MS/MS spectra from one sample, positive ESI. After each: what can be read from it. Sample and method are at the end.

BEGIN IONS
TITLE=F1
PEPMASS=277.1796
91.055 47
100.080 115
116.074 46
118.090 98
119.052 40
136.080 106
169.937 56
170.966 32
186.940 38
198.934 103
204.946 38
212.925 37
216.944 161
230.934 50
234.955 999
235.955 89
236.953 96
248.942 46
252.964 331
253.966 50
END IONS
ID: Tentative composition C17H25O3+. This spectrum alone may not be enough to confirm it. Some main peaks are unassigned, so the spectrum may be mixed. RT = 97 s

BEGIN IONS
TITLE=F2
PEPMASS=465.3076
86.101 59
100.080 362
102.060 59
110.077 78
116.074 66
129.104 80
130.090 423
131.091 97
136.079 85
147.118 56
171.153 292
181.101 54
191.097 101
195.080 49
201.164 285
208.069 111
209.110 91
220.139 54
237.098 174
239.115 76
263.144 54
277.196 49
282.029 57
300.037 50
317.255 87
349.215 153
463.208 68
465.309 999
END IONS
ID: Formula: undetermined. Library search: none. RT = 175 s

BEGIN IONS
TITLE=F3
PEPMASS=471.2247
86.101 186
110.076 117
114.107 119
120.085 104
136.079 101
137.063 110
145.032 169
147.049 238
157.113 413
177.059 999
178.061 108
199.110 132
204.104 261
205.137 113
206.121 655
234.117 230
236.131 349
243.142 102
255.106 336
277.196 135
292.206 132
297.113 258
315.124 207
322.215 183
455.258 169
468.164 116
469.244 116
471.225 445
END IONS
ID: C24H31N4O6+; most likely C24H30N4O6 as [M+H]+. No structure assigned. RT = 220 s

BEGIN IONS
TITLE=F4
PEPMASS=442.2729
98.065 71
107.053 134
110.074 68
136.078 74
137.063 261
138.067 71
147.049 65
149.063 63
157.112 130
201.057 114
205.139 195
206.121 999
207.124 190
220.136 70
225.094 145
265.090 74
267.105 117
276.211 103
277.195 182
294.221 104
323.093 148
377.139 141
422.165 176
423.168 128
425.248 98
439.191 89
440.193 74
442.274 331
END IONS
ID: Tentative composition C25H36N3O4+. Some main peaks are unassigned, so the spectrum may be mixed. RT = 225 s

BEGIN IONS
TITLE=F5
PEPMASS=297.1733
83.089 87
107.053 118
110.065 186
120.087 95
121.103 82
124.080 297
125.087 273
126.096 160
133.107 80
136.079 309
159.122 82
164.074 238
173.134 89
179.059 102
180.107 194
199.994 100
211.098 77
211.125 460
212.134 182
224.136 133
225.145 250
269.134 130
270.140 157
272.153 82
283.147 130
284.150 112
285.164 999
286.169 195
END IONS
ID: Formula: undetermined. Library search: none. RT = 264 s

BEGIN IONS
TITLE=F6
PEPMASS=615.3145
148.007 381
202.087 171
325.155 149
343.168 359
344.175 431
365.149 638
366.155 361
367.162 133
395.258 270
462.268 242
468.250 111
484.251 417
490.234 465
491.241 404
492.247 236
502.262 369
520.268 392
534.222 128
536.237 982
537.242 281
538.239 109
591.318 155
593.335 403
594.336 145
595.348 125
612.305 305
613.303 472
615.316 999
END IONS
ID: Tentative composition C33H44N4NaO6+. RT = 264 s.
Annotated peaks: 202.087 C12H12NO2+; 344.175 C20H23N3NaO+; 491.241 C28H36NaO6+; 492.247 C26H35N3NaO5+; 520.268 C29H39NNaO6+ loss of C4H5N3; 615.316 C33H44N4NaO6+ (precursor)

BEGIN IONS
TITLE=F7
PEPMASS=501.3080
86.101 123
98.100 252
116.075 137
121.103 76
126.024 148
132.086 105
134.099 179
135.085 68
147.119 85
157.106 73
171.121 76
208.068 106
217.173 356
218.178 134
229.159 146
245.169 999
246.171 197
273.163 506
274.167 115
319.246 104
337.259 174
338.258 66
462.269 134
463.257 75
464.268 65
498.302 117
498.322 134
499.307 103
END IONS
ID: Formula: undetermined. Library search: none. RT = 277 s

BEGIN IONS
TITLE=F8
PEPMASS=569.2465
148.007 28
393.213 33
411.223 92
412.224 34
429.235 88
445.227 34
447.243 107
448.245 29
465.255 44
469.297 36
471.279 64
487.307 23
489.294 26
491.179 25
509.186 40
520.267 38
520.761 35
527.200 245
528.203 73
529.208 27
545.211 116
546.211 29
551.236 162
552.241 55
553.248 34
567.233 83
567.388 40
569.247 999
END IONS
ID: Neutral losses: H2O to 551.236, C3H6 to 527.200, C6H8O6 to 393.213. Formula: undetermined. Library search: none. RT = 292 s

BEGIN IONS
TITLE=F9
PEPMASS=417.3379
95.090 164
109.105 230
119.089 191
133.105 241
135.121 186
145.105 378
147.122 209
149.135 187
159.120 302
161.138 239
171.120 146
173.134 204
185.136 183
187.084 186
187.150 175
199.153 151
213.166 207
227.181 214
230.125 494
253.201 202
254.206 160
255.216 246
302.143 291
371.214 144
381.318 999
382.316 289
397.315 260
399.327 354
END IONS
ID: The ion is C27H45O3+. Some main peaks are unassigned, so the spectrum may be mixed. RT = 297 s

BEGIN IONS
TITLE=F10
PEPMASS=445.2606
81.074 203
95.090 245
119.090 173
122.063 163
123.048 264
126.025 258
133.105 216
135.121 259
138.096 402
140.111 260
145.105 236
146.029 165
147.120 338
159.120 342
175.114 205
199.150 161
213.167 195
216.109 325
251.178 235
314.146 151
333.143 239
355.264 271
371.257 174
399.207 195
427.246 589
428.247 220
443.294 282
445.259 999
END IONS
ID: Tentative composition C26H37O6+. RT = 320 s

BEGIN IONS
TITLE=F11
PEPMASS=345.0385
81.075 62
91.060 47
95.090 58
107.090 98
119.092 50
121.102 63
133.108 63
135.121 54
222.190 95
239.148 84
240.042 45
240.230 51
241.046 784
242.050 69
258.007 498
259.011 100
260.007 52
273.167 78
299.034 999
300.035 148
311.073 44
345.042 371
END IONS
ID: C16H13N2O3S2+; most likely C16H12N2O3S2 as [M+H]+. No structure assigned. RT = 321 s.
Possible structures for C16H12N2O3S2 [M+H]+ (probability): COc1ccc2c(ccc3nc(C4=NC(C(=O)O)CS4)sc32)c1 (in silico) (0.09); O=C(O)C1CSC(C2=NC3=CC(C=c4cc(O)ccc4=C3)S2)=N1 (0.03); other (0.88)
Annotated peaks: 258.007 C13H8NOS2+ loss of C3H5NO2; 299.034 C15H11N2OS2+ loss of CH2O2; 345.042 C16H13N2O3S2+ (precursor)

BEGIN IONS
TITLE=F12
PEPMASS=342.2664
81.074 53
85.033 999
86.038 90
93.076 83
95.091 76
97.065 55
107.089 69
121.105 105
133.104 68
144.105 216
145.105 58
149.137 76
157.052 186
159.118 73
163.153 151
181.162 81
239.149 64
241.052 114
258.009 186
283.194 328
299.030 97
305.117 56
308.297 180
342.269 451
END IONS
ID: Tentative composition C19H36NO4+. A better scan would help confirm this. Some main peaks are unassigned, so the spectrum may be mixed. RT = 326 s

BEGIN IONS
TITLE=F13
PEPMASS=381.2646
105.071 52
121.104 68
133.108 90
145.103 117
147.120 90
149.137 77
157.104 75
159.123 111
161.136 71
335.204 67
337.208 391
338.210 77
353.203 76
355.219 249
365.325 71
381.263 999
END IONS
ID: Formula: undetermined. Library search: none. RT = 422 s

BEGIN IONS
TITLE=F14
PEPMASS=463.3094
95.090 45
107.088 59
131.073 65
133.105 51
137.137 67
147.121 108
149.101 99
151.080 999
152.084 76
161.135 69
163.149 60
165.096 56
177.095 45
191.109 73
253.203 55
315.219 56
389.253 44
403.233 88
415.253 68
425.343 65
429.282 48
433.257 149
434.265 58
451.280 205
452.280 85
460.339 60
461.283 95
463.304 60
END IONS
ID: Tentative composition C27H43O6+. This spectrum alone may not be enough to confirm it. Some main peaks are unassigned, so the spectrum may be mixed. RT = 427 s

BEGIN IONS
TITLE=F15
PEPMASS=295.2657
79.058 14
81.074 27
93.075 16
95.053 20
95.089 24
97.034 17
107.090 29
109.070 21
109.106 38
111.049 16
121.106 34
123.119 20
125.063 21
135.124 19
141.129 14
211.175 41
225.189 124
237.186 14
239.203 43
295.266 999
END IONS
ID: Tentative composition C19H35O2+. RT = 444 s

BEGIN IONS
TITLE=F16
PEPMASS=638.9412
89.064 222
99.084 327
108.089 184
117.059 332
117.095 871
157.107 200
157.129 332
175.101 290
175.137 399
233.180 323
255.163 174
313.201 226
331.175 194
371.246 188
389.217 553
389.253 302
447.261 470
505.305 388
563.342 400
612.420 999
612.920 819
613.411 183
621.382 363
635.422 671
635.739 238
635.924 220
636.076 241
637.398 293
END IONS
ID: Formula: undetermined. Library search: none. RT = 496 s

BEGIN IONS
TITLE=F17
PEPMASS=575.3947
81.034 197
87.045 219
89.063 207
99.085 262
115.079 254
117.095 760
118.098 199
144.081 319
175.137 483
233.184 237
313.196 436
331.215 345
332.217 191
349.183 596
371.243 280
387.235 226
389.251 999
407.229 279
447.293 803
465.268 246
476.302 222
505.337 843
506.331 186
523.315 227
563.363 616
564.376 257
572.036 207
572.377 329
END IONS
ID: Formula: undetermined. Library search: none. RT = 520 s

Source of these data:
Source: Mus musculus
Acquired on: impact
Study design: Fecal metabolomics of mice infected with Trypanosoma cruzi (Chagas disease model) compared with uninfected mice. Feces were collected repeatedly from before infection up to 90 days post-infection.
Latitude and longitude as deposited: 32.84 N, 117.26 W
Extract: 50% methanol
Treatment: Trypanosoma cruzi infection (CL+Luc)
Material: feces
Method: LC-MS C18 positive ESI, maXis Impact
Infection phase: post
Health: Chagas disease (infected)
Time: day 24 post-infection
Tags: Chagas, fecal, Trypanosoma cruzi
